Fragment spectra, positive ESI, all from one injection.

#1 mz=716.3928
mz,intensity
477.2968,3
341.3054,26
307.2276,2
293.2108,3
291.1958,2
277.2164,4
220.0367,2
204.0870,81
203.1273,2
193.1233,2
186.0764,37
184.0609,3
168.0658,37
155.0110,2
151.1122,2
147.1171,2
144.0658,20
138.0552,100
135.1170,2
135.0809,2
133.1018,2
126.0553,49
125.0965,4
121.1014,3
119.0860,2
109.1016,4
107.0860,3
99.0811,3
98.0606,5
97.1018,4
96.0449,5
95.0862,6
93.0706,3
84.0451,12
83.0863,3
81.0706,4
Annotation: Small ions: 144.0658 C6H10NO3+, 126.0553 C6H8NO2+, 95.0862 C7H11+, 84.0451 C4H6NO+. Tentative formulas, best first: C39H59NO9P+ 0.12. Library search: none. RT = 9.7 min

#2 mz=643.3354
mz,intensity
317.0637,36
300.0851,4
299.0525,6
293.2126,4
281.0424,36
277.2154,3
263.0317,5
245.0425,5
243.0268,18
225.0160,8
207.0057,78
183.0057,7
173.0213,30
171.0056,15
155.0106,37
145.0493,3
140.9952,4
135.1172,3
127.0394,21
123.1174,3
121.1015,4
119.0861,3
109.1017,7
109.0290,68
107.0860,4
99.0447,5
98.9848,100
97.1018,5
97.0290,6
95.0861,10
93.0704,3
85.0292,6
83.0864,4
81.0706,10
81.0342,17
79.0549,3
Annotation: Small ions: 127.0394 C6H7O3+, 109.1017 C8H13+, 109.0290 C6H5O2+, 99.0447 C5H7O2+, 97.1018 C7H13+, 97.0290 C5H5O2+, 95.0861 C7H11+, 85.0292 C4H5O2+, 81.0706 C6H9+, 81.0342 C5H5O+. Formula: undetermined. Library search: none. RT = 9.4 min

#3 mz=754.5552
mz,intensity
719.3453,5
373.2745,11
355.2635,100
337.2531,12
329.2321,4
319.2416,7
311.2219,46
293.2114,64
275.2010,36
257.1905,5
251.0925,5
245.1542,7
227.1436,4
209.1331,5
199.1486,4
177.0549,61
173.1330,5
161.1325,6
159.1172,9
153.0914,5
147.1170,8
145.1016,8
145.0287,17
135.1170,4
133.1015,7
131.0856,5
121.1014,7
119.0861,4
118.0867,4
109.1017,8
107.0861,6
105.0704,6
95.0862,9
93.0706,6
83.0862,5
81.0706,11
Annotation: Small ions: 173.1330 C13H17+, 161.1325 C12H17+, 159.1172 C12H15+, 147.1170 C11H15+, 145.1016 C11H13+, 133.1015 C10H13+, 121.1014 C9H13+, 109.1017 C8H13+, 107.0861 C8H11+, 105.0704 C8H9+, 95.0862 C7H11+, 93.0706 C7H9+, 81.0706 C6H9+. Tentative formulas, best first: C46H77NO5P+ 0.09. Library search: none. RT = 9.4 min

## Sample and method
Species: Mus musculus
MS platform: Q Exactive
Preparation in this study: Extraction with Phree phospholipid removal kit; LC-MS/MS on Q Exactive.
Study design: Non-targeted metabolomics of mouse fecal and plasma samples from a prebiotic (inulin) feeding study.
Treatment: inulin prebiotic
Material: feces
Extract: Phree phospholipid removal kit
Study: Plasma and Fecal Samples
